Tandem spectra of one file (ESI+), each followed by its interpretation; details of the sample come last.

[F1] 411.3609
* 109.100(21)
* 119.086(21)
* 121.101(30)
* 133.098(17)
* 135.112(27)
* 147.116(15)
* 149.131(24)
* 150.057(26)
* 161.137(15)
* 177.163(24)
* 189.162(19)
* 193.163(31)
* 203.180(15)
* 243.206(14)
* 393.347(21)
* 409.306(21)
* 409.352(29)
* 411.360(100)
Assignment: Ion formula probably C29H47O+. Retention time: 9.4 min.

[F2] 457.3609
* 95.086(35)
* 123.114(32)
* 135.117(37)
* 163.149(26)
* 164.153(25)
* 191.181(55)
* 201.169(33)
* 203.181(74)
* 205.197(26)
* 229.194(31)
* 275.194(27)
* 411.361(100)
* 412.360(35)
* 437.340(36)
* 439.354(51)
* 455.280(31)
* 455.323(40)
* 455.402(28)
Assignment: Low-mass fragments fit 135.117 C10H15+, 95.086 C7H11+. Retention time: 9.4 min.

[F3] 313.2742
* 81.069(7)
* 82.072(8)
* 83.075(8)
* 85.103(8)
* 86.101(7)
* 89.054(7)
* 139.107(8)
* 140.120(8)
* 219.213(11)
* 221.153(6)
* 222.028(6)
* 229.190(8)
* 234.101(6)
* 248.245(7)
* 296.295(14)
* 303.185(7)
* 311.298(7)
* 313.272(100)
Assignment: Ion formula probably C19H37O3+. This scan alone may not settle the call. Retention time: 9.4 min.

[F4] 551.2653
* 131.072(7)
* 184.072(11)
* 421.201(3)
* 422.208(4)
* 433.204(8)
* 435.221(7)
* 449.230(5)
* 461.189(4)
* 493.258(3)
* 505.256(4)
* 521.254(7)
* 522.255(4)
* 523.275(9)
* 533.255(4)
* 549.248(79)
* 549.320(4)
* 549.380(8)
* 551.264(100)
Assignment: Ion formula probably C33H35N4O4+. Retention time: 9.4 min.

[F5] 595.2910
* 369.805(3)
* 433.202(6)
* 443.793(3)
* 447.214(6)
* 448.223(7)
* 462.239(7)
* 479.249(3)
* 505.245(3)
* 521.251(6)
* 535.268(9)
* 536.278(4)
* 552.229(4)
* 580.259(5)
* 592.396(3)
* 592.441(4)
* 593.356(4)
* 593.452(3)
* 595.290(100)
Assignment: Ion formula probably C35H39N4O5+. This scan alone may not settle the call. Retention time: 9.4 min.

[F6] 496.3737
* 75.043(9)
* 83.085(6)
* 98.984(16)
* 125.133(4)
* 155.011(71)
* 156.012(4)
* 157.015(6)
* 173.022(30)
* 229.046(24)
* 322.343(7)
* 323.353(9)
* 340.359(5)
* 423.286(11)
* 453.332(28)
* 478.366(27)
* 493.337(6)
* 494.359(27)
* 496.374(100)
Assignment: Likely formula C25H54NO6P ([M+H]+, ion C25H55NO6P+). (p = 0.95). Retention time: 9.5 min.
Fragment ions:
496.374 C25H55NO6P+ precursor
478.366 C25H53NO5P+ loss of H2O
453.332 C23H50O6P+ loss of C2H5N
423.286 C21H44O6P+ loss of C4H11N
340.359 C22H46NO+ loss of C3H9O5P
173.022 C3H10O6P+
155.011 C3H8O5P+
125.133 C9H17+
98.984 H4O4P+
83.085 C6H11+

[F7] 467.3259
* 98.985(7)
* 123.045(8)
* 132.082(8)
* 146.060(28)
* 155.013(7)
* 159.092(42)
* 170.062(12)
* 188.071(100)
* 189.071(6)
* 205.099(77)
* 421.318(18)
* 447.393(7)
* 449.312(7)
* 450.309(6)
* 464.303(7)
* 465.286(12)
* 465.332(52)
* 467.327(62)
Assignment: Likely the lipid FA 18:2 amide of tryptophan (C29H42N2O3, [M+H]+). Retention time: 9.5 min.

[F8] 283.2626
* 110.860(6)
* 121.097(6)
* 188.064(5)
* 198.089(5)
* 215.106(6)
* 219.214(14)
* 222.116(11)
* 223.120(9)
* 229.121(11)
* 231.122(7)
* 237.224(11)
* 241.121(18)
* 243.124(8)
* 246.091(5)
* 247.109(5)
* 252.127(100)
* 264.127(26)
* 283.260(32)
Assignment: The ion is C18H35O2+. This scan alone may not settle the call. Some main peaks are unassigned, so the spectrum may be mixed. Retention time: 9.5 min.

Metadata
Organism or sample type: Mus musculus
Mass spectrometer: maXis
Preparation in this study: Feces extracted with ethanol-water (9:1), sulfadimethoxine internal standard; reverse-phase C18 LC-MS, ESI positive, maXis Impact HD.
Health: TGFbrko
Time: 2-3 months
Extract: ethanol-water (9:1)
Method: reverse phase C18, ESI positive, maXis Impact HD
Treatment: normal chow diet
Antibiotics: none
Material: feces
Strain: FVB
Title: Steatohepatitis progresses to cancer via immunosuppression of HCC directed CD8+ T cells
